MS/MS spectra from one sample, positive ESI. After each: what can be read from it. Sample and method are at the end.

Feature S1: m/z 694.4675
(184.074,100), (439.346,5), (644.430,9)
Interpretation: Ion formula probably C35H69NO10P+. Observed at 7.7 min.
Peaks:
- m/z 644.430 C34H63NO8P+ (CH6O2 lost)
- m/z 184.074 C5H15NO4P+
Ranked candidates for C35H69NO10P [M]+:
- CCCCCCCCCCCC(=O)OC1C(COP(=O)(O)OCC[N+](C)(C)C)OC(OC)C1OC(=O)CCCCCCCCCCC: 30%
- none of these: 70%

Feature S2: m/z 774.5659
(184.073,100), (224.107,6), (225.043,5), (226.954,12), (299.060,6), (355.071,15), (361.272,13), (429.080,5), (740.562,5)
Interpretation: Probably PC 34:2;O, C42H80NO9P, as [M+H]+. Observed at 10.5 min.
Peaks:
- m/z 361.272 C23H37O3+
- m/z 224.107 C15H14NO+
- m/z 184.073 C5H15NO4P+

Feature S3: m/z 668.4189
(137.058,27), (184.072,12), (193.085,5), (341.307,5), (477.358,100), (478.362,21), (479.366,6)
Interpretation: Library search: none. Candidate ion formulas, none certain: C36H64NO6P2+ (100% of fragment height). Observed at 7.9 min.

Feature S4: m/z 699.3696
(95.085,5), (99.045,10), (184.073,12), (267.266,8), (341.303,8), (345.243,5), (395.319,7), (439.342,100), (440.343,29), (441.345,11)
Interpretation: Tentatively the lipid PI 23:1;O (C32H59O14P, [M+H]+). Observed at 7.6 min.
Peaks:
- m/z 439.342 C26H47O5+
- m/z 345.243 C22H33O3+
- m/z 341.303 C21H41O3+
- m/z 267.266 C18H35O+
- m/z 184.073 C9H12O4+•
- m/z 99.045 C5H7O2+
- m/z 95.085 C7H11+

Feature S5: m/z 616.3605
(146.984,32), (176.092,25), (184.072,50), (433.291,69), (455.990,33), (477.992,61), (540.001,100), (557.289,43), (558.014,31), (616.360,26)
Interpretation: The ion is C29H56NNaO9P+. Observed at 7.4 min.

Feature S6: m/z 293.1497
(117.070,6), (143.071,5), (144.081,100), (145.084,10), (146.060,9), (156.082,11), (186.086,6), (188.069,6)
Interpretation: Ion formula probably C15H21N2O4+. Observed at 1.5 min.
Peaks:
- m/z 188.069 C11H10NO2+
- m/z 146.060 C9H8NO+
- m/z 144.081 C10H10N+
- m/z 143.071 C7H11O3+
- m/z 117.070 C9H9+
Ranked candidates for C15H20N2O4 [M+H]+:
- NCCc1cn(C2OC(CO)C(O)C2O)c2ccccc12 (in silico): 15%
- none of these: 85%

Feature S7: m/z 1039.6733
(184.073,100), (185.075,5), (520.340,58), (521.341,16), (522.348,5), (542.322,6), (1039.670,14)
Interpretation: Ion formula probably C52H101N2O14P2+. Class: Glycerophospholipids. Observed at 6.7 min.
Peaks:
- m/z 1039.670 precursor
- m/z 184.073 C5H15NO4P+

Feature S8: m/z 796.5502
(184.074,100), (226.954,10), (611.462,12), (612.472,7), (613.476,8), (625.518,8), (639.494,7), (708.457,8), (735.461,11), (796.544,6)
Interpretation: Ion formula probably C42H80NNaO9P+. Observed at 10.2 min.
Peaks:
- m/z 796.544 precursor
- m/z 708.457 C37H68NNaO8P+ (C5H12O lost)

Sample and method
Source given for the study: food metagenome
MS platform: maXis
Sample metadata: extract: ethanol-water (19:1); method: C18 RP-UHPLC, positive ESI, maXis Impact; strain: organic, Sun Fed Ranch; material: ground meat
Project: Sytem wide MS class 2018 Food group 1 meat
Tags: meat, food, GFOP
Repository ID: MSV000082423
